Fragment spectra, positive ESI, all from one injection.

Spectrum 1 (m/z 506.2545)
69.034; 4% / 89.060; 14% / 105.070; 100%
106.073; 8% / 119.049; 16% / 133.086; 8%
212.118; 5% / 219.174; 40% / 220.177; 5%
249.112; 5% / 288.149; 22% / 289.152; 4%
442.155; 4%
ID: Low-mass fragments fit 133.086 C6H13O3+, 105.070 C8H9+, 89.060 C4H9O2+. Formula: undetermined. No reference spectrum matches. Retention time: 3024 s.

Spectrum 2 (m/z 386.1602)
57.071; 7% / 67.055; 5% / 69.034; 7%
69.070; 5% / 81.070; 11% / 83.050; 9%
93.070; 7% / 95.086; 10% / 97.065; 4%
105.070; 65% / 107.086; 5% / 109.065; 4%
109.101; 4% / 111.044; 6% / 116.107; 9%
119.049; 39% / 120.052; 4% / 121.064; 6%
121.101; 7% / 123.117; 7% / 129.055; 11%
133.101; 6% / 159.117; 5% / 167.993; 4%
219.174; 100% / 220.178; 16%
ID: Tentative composition C22H28NOS2+. Likely class: Benzothiazoles. Estimated probability 0.78. Retention time: 3023 s.
Assigned peaks: 57.071 = C4H9+; 67.055 = C5H7+; 69.034 = C4H5O+; 69.070 = C5H9+; 81.070 = C6H9+; 83.050 = C5H7O+; 93.070 = C7H9+; 95.086 = C7H11+; 97.065 = C6H9O+; 105.070 = C8H9+; 107.086 = C8H11+; 109.065 = C7H9O+; 109.101 = C8H13+; 116.107 = C6H14NO+; 119.049 = C8H7O+; 121.064 = C8H9O+; 121.101 = C9H13+; 123.117 = C9H15+; 133.101 = C10H13+; 159.117 = C12H15+; 167.993 = C7H6NS2+; 219.174 = C15H23O+

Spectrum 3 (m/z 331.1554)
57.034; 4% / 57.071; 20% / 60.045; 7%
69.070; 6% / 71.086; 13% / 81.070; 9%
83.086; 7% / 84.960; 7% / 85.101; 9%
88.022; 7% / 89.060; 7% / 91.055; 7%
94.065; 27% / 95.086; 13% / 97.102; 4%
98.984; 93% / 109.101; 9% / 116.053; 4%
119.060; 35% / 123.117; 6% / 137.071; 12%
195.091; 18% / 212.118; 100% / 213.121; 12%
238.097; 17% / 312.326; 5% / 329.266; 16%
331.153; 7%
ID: Tentative composition C20H19N4O+. Likely class: Benzene and substituted derivatives. Estimated probability 0.69. Retention time: 3026 s.
Assigned peaks: 57.034 = C3H5O+; 57.071 = C4H9+; 60.045 = C2H6NO+; 69.070 = C5H9+; 71.086 = C5H11+; 81.070 = C6H9+; 83.086 = C6H11+; 91.055 = C7H7+; 94.065 = C6H8N+; 95.086 = C7H11+; 109.101 = C8H13+; 119.060 = C7H7N2+; 137.071 = C7H9N2O+; 195.091 = C13H11N2+; 212.118 = C13H14N3+; 238.097 = C14H12N3O+; 331.153 = precursor
Possible structures for C20H18N4O [M+H]+ (probability): 1-(N,N'-diphenylcarbamimidoyl)-3-phenylurea, O=C(NC(=Nc1ccccc1)Nc1ccccc1)Nc1ccccc1 (0.33); not listed (0.67)

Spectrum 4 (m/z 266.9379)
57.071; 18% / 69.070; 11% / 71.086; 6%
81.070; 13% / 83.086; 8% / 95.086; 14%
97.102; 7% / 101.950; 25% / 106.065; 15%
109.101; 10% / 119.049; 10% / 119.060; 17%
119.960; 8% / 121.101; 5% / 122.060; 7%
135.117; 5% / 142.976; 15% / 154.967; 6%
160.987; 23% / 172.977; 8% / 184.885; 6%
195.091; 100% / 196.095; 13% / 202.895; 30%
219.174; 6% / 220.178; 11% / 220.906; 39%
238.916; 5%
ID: Formula: undetermined. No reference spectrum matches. Retention time: 3025 s.

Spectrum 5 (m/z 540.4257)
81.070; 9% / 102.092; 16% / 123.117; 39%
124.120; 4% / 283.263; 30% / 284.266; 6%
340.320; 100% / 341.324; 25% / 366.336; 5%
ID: Likely formula C31H57NO6 ([M+H]+, ion C31H58NO6+). Retention time: 3020 s.

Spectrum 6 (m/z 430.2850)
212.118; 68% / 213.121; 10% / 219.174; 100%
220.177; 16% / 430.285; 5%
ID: Tentative composition C28H36N3O+. Estimated probability 0.63. Retention time: 3021 s.
Assigned peaks: 212.118 = C13H14N3+; 219.174 = C15H23O+; 430.285 = precursor
Possible structures for C28H35N3O [M+H]+ (probability): CC(C)(C)c1cc(CNC(=Nc2ccccc2)Nc2ccccc2)cc(C(C)(C)C)c1O (in silico) (0.13); not listed (0.87)

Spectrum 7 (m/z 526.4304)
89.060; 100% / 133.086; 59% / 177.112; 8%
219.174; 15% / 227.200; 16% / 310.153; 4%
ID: Tentative composition C27H60NO8+. Estimated probability 0.69. Retention time: 3027 s.
Assigned peaks: 219.174 = C15H23O+; 227.200 = C14H27O2+
Possible structures for C27H56O8 [M+NH4]+ (probability): CCCCCCCCCCCCCOCCOCCOCCOCCOCCOCCOCCO (0.44); CC(C)CCCCCCCCCCOCCOCCOCCOCCOCCOCCOCCO (0.03); not listed (0.53)

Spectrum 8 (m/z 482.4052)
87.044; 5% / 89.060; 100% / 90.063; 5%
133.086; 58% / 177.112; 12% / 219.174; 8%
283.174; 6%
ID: Likely formula C25H52O7 ([M+NH4]+, ion C25H56NO7+). Likely class: Organooxygen compounds. Estimated probability 0.87. Retention time: 3021 s.
Assigned peaks: 87.044 = C4H7O2+; 219.174 = C15H23O+; 283.174 = C12H27O7+
Possible structures for C25H52O7 [M+NH4]+ (probability): CCCCCCCCCCCCCOCCOCCOCCOCCOCCOCCO (0.15); CCCCCCCCCCCC(C)OCCOCCOCCOCCOCCOCCO (in silico) (0.08); not listed (0.77)

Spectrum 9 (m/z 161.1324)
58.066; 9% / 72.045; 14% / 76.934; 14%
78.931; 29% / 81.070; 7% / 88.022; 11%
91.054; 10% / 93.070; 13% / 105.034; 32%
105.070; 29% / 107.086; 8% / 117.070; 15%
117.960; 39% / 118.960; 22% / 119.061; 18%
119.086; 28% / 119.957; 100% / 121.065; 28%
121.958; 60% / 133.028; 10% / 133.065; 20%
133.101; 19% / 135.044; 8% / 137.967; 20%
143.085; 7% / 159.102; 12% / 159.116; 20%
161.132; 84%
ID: Tentative composition C12H17+. Possibly formed in the source. Much of the strong signal is not assigned to this ion. Retention time: 3024 s.

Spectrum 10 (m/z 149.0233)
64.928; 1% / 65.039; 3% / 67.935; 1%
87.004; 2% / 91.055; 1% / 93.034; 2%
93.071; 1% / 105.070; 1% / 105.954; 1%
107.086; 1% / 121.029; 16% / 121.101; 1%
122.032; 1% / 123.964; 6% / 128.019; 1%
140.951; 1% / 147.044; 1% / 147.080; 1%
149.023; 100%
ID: Tentative composition C8H5O3+. Estimated probability 0.77. Retention time: 3028 s.
Assigned peaks: 65.039 = C5H5+; 93.034 = C6H5O+; 121.029 = C7H5O2+; 149.023 = precursor

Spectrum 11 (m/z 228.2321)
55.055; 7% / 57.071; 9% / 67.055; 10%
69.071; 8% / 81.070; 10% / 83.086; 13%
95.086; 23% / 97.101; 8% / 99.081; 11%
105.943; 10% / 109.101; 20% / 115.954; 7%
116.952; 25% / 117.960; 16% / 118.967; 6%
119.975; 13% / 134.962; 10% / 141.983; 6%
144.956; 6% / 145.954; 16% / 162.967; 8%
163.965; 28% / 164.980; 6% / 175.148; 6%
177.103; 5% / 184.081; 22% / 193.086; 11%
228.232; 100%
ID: Tentative composition C14H30NO+. Retention time: 3019 s.

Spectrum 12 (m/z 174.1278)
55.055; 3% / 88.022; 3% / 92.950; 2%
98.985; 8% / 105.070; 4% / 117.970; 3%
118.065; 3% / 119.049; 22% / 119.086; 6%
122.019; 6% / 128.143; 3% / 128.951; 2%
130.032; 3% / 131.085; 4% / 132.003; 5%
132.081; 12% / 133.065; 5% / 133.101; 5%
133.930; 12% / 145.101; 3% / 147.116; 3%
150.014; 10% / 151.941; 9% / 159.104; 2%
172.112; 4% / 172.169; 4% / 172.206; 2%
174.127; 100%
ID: Tentative composition C12H16N+. Retention time: 3021 s.

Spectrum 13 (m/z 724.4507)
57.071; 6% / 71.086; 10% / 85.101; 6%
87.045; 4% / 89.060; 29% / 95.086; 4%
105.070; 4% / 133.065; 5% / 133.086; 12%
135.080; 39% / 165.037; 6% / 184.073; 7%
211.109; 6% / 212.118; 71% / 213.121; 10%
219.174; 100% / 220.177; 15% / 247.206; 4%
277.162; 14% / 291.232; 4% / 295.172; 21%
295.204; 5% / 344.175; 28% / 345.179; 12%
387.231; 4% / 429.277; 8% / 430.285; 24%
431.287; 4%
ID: Low-mass fragments fit 135.080 C9H11O+, 133.086 C6H13O3+, 89.060 C4H9O2+, 85.101 C6H13+, 71.086 C5H11+. Commonly read as 89.060 (polyethylene glycol unit), though other structures fit. Formula: undetermined. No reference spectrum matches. Retention time: 3026 s.

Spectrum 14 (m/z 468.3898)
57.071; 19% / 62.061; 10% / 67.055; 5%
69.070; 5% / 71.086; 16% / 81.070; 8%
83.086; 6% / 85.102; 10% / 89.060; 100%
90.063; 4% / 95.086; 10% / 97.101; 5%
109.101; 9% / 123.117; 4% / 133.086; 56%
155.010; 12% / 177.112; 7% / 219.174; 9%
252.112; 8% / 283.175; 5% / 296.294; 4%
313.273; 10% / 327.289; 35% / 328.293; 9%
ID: Likely formula C24H50O7 ([M+NH4]+, ion C24H54NO7+). Estimated probability 0.73. Retention time: 3022 s.
Assigned peaks: 57.071 = C4H9+; 67.055 = C5H7+; 69.070 = C5H9+; 71.086 = C5H11+; 81.070 = C6H9+; 83.086 = C6H11+; 85.102 = C6H13+; 95.086 = C7H11+; 97.101 = C7H13+; 109.101 = C8H13+; 123.117 = C9H15+; 219.174 = C15H23O+; 283.175 = C12H27O7+
Possible structures for C24H50O7 [M+NH4]+ (probability): Hexaethylene glycol monododecyl ether, CCCCCCCCCCCCOCCOCCOCCOCCOCCOCCO (0.31); not listed (0.69)

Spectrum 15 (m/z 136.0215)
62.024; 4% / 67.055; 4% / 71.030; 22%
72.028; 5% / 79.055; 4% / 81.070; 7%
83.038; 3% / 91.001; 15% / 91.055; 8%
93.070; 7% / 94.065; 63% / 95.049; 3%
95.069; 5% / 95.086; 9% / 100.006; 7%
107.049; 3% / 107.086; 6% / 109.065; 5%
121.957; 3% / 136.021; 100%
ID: Tentative composition C7H6NS+. This spectrum alone may not be enough to confirm it. Much of the strong signal is not assigned to this ion. Retention time: 3025 s.

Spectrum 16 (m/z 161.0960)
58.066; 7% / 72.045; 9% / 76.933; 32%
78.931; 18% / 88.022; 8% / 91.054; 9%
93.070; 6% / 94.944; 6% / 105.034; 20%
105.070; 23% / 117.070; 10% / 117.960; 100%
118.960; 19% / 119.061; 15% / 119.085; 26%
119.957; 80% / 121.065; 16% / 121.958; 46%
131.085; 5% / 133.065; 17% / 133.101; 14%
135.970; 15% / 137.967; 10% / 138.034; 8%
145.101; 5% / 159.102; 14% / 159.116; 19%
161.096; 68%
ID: Tentative composition C11H13O+. This spectrum alone may not be enough to confirm it. Much of the strong signal is not assigned to this ion. Retention time: 3025 s.

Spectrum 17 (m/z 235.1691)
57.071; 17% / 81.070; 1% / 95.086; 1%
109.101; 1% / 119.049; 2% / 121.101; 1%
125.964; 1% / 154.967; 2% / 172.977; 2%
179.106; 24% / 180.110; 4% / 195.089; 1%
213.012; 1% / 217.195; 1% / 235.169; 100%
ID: [M+H]+ of C15H22O2; a weak lead is 3,5-Ditert-butyl-4-hydroxybenzaldehyde, CC(C)(C)c1cc(C=O)cc(C(C)(C)C)c1O or something close to it. Estimated probability 0.55. Retention time: 3022 s.
Assigned peaks: 57.071 = C4H9+; 81.070 = C6H9+; 95.086 = C7H11+; 109.101 = C8H13+; 119.049 = C8H7O+; 121.101 = C9H13+; 179.106 = C11H15O2+; 235.169 = precursor
Possible structures for C15H22O2 [M+H]+ (probability): 3,5-Ditert-butyl-4-hydroxybenzaldehyde, CC(C)(C)c1cc(C=O)cc(C(C)(C)C)c1O (0.42); 3,5-Di-tert-butylsalicylaldehyde, CC(C)(C)c1cc(C=O)c(O)c(C(C)(C)C)c1 (0.06); not listed (0.52)

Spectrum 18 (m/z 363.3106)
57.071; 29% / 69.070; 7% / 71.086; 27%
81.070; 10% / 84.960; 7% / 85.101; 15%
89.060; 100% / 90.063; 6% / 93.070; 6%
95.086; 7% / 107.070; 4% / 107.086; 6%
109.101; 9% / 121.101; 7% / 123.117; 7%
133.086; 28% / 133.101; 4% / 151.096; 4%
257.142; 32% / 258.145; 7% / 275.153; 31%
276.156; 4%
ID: [M+H]+ of C20H42O5; a weak lead is 3,6,9,12-Tetraoxatetracosan-1-ol, CCCCCCCCCCCCOCCOCCOCCOCCO or something close to it. Likely class: Organooxygen compounds. Estimated probability 0.50. Retention time: 3027 s.
Assigned peaks: 57.071 = C4H9+; 69.070 = C5H9+; 71.086 = C5H11+; 81.070 = C6H9+; 85.101 = C6H13+; 93.070 = C7H9+; 95.086 = C7H11+; 107.070 = C4H11O3+; 107.086 = C8H11+; 109.101 = C8H13+; 121.101 = C9H13+; 123.117 = C9H15+; 133.101 = C10H13+; 151.096 = C6H15O4+
Possible structures for C20H42O5 [M+H]+ (probability): 3,6,9,12-Tetraoxatetracosan-1-ol, CCCCCCCCCCCCOCCOCCOCCOCCO (0.50); 2-[2-[2-[2-(3-methylundecoxy)ethoxy]ethoxy]ethoxy]ethanol, CCCCCCCCC(C)CCOCCOCCOCCOCCO (0.06); 2-[2-[2-[2-(5-methylundecoxy)ethoxy]ethoxy]ethoxy]ethanol, CCCCCCC(C)CCCCOCCOCCOCCOCCO (0.06); not listed (0.38)

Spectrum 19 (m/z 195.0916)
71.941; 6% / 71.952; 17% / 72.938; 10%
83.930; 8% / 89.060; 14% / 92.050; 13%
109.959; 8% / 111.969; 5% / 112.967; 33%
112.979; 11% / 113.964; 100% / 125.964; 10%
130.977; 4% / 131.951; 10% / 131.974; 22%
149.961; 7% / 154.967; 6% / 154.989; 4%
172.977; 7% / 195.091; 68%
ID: Likely inorganic or metal-containing ion. Estimated probability 0.80. Retention time: 3024 s.

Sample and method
Organism or sample type: Nelumbo nucifera
Mass spectrometer: Q Exactive
Study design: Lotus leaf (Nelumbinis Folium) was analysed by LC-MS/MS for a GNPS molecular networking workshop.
Method: Q Exactive
Material: leaf
Study: Workshop molecular network
